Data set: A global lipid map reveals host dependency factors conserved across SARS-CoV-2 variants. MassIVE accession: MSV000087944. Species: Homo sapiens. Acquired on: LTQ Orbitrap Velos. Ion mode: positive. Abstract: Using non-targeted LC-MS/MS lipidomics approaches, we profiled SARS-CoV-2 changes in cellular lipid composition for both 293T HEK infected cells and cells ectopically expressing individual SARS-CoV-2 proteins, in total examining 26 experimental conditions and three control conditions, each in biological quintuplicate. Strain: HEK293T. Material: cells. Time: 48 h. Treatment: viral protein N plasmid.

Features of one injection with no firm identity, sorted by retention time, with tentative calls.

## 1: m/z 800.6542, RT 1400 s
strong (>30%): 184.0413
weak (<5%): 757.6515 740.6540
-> Best ion formula, uncertain: C46H91NO7P+. Much of the strong signal is not assigned to this ion.

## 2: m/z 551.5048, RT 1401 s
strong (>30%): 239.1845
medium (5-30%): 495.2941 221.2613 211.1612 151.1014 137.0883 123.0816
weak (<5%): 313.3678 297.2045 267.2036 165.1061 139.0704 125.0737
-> Best ion formula, uncertain: C35H67O4+. A better scan would help confirm this. Much of the strong signal is not assigned to this ion.

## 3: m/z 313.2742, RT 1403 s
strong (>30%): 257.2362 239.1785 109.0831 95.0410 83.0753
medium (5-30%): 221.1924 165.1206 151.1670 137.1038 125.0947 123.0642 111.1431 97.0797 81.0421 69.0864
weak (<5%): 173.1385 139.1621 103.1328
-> Best ion formula, uncertain: C19H37O3+. A better scan would help confirm this. Much of the strong signal is not assigned to this ion.

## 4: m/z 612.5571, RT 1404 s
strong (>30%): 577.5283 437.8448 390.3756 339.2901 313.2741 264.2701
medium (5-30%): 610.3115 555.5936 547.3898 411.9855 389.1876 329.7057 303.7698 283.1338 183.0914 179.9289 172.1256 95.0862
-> Likely formula C37H70O5 ([M+NH4]+, ion C37H74NO5+).

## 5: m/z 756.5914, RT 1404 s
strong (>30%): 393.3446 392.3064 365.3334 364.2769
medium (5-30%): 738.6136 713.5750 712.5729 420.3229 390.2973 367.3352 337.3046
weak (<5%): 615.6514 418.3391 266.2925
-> Best ion formula, uncertain: C43H83NO7P+. Confidence 0.72.
Peak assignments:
420.3229: C22H47NO4P+

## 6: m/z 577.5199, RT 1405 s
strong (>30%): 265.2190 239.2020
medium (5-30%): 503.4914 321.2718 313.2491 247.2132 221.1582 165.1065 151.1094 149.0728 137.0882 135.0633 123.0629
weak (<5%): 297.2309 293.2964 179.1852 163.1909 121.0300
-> Best ion formula, uncertain: C37H69O4+. Much of the strong signal is not assigned to this ion.

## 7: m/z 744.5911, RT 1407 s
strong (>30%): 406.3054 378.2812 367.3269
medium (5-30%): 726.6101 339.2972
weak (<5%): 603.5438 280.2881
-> Ion formula C42H83NO7P+; adduct and structure open.

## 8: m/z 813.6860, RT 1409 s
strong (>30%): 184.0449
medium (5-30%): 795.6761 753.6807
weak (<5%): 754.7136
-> Best ion formula, uncertain: C47H94N2O6P+. A better scan would help confirm this.

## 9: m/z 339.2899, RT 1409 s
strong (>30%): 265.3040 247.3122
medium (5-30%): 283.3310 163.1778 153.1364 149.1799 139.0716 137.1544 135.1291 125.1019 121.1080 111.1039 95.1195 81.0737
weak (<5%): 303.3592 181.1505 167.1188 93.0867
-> Ion formula C21H39O3+; adduct and structure open. A better scan would help confirm this. Much of the strong signal is not assigned to this ion.

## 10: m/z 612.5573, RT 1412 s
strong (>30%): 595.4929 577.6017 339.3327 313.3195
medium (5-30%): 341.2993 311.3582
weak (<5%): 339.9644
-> Ion formula C37H74NO5+; adduct and structure open. A better scan would help confirm this. Much of the strong signal is not assigned to this ion.

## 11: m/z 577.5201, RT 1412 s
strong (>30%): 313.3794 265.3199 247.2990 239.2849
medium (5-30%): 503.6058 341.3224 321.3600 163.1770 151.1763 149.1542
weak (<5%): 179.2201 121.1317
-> Ion formula C37H69O4+; adduct and structure open. A better scan would help confirm this. Much of the strong signal is not assigned to this ion.

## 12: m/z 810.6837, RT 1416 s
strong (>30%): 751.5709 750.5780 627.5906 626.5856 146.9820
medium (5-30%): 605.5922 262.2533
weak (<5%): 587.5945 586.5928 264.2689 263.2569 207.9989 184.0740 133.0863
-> Best ion formula, uncertain: C48H92NO8+.

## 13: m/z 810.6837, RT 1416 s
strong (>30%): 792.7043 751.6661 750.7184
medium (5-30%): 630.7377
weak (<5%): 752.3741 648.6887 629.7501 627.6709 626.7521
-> Best ion formula, uncertain: C48H92NO8+. A better scan would help confirm this. Much of the strong signal is not assigned to this ion.

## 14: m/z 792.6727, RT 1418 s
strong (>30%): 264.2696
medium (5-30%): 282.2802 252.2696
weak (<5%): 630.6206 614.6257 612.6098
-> Probably HexCer 42:2;O2, C48H91NO8, as [M+H-H2O]+. Confidence 0.82.
Peak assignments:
614.6257: C42H80NO+ loss of C6H10O6
282.2802: C18H36NO+
264.2696: C18H34N+
252.2696: C17H34N+

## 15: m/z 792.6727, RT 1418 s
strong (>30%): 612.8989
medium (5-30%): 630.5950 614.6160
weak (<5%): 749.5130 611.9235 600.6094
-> Ion formula C48H90NO7+; adduct and structure open. A better scan would help confirm this. Much of the strong signal is not assigned to this ion.

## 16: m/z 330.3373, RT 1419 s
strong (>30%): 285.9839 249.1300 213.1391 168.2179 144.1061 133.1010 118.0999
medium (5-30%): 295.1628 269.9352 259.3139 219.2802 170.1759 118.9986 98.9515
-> Best ion formula, uncertain: C20H44NO2+. Much of the strong signal is not assigned to this ion.

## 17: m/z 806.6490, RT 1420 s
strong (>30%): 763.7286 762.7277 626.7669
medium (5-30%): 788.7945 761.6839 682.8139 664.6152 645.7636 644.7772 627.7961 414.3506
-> Ion formula C46H89NNaO8+; adduct and structure open. Another ion of the same compound would help confirm this.

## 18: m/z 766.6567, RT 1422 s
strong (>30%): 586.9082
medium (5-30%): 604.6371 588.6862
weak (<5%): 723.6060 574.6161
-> Ion formula C46H88NO7+; adduct and structure open. A better scan would help confirm this. Much of the strong signal is not assigned to this ion.

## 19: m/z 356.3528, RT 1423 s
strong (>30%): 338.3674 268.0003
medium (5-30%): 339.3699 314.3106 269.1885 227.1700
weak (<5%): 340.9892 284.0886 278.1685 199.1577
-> Best ion formula, uncertain: C22H46NO2+. Much of the strong signal is not assigned to this ion.

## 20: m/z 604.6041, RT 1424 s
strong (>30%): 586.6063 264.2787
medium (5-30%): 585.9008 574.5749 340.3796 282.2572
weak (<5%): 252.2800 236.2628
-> Ion formula C40H78NO2+; adduct and structure open. A better scan would help confirm this.

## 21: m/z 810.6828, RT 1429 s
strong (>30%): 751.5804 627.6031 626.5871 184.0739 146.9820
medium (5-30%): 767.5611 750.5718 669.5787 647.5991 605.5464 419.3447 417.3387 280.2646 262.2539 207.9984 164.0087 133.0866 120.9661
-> Small ions: 133.0866 C6H13O3+.

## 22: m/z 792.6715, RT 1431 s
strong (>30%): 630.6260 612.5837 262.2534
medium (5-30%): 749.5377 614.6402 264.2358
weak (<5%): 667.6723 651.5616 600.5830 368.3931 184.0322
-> A weak lead: HexCer 42:2;O2, C48H91NO8, [M+H-H2O]+. A better scan would help confirm this. Confidence 0.57.
Peak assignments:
612.5837: C42H76O2+•
262.2534: C18H32N+

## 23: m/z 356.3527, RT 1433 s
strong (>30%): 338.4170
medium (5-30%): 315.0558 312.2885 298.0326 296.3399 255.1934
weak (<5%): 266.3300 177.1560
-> Ion formula C22H46NO2+; adduct and structure open. Much of the strong signal is not assigned to this ion.

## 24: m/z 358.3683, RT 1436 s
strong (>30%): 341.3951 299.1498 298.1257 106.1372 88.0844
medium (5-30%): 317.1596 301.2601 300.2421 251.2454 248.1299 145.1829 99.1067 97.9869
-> Best ion formula, uncertain: C22H48NO2+. A better scan would help confirm this.

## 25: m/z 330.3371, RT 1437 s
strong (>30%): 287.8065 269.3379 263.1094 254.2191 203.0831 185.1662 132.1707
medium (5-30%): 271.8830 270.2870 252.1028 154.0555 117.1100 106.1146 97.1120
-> Ion formula C20H44NO2+; adduct and structure open. Much of the strong signal is not assigned to this ion.
